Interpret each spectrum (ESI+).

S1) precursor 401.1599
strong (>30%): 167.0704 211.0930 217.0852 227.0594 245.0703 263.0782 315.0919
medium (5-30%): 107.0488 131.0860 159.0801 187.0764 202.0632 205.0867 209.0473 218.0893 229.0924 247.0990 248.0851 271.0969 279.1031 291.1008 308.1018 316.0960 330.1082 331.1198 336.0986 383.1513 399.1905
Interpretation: [M+H-H2O]+ of C22H26O8; best candidate, uncertain: syringaresinol, COc1cc(C2OCC3C(c4cc(OC)c(O)c(OC)c4)OCC23)cc(OC)c1O. It comes off at 4.1 min.

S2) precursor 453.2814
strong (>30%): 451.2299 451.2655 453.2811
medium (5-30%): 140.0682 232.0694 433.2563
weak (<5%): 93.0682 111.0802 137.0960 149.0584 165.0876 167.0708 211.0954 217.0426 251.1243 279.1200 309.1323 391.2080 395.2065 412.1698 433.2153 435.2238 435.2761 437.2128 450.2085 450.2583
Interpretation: Small ions: 167.0708 C9H11O3+, 111.0802 C7H11O+. It comes off at 4.4 min.

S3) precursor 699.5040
strong (>30%): 125.0961 [C8H13O+] 171.1009 [C9H15O3+] 227.1279 [C12H19O4+] 397.2255 415.2378 511.3996 [C30H55O6+]
medium (5-30%): 123.0399 135.0784 153.0916 [C9H13O2+] 189.1140 228.1305 245.1353 311.2925 384.3264 398.2294 416.2361 512.4008 533.3771 534.3917 681.4980 682.4941 696.5522 697.4768
Interpretation: Best ion formula, uncertain: C39H71O10+. It comes off at 10.0 min.

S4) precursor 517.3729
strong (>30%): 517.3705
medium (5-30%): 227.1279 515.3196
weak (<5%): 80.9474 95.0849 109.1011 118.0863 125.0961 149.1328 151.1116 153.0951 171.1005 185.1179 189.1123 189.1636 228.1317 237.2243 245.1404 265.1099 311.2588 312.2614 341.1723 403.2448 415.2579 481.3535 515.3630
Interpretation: Small ions: 151.1116 C10H15O+, 149.1328 C11H17+, 125.0961 C8H13O+, 118.0863 C5H12NO2+, 109.1011 C8H13+. It comes off at 7.5 min.

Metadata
Sample origin: Homo sapiens
MS platform: maXis
Study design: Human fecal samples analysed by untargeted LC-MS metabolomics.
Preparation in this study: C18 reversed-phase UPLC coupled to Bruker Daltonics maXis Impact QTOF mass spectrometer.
Method: C18 reversed-phase UPLC, Bruker maXis Impact QTOF
Material: feces
Title: ONR - Human- QTOF
